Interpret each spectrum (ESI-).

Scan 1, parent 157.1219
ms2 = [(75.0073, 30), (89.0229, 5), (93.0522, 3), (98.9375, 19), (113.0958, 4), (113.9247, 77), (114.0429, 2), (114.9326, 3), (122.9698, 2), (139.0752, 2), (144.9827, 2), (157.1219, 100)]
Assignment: Ion formula probably C9H17O2-. This spectrum alone may not be enough to confirm it. It comes off at 9.8 min. CE 30.

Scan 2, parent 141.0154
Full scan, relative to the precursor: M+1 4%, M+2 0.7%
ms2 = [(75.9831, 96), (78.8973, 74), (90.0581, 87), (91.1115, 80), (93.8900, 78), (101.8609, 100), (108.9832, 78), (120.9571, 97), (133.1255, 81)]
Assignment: Reads as inorganic or metal-containing ion. (p = 0.65). It comes off at 12.1 min. CE 30.

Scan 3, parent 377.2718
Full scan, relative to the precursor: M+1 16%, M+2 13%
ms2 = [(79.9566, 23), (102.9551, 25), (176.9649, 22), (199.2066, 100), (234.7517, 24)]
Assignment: Candidate ion formulas, none certain: C20H41O4S- (score 0.42, explains 50%). It comes off at 12.7 min. CE 30.

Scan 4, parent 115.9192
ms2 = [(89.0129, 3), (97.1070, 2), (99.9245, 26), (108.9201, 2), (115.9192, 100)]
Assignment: Reads as inorganic or metal-containing ion. (p = 0.65). It comes off at 12.7 min. CE 30.

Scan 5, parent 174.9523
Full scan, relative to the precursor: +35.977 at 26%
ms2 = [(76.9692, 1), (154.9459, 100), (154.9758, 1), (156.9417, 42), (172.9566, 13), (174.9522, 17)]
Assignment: Losses from the precursor: H2O to 156.9417, HF to 154.9459. It comes off at 12.9 min. CE 30.

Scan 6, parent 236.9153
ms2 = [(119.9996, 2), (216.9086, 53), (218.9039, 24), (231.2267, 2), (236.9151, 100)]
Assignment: Ion formula probably C5H2Cl2F3OS-. (p = 0.51). It comes off at 13.0 min. CE 30.
Annotated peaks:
216.9086 C5HCl2F2OS- (loss of HF)
218.9039 C5Cl2F3S- (loss of H2O)
236.9151 C5H2Cl2F3OS- (precursor)

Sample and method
MS platform: Thermo Q Exactive Plus Orbitrap
Study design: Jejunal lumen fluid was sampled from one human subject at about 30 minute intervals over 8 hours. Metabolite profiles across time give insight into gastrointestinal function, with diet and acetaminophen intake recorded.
Sample metadata: run type: pooled QC; method: CSH, negative mode; material: Jejunum
Project: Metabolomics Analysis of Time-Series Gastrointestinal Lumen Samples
